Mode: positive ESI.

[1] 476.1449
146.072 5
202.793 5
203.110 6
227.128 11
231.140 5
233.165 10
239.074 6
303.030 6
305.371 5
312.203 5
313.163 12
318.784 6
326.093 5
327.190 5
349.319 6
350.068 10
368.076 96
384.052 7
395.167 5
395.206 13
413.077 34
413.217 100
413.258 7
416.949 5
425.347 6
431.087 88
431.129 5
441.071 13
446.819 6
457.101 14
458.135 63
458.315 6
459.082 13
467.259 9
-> No annotation. Retention time: 4151 s.

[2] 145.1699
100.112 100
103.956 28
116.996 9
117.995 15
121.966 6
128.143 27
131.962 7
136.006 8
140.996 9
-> By mass alone: 128.143 C8H18N+, 100.112 C6H14N+. Retention time: 4162 s.

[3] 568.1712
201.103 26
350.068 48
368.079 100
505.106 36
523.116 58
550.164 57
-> Unassigned. Retention time: 4168 s.

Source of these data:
Source given for the study: environmental samples
MS platform: LTQ Orbitrap Velos Pro
Treatment: DBNPA biocide
Health: hydraulic fracturing impacted
Time: day 14
Setting: Alex Branch stream
Material: stream water
Microcosm type: abiotic
Data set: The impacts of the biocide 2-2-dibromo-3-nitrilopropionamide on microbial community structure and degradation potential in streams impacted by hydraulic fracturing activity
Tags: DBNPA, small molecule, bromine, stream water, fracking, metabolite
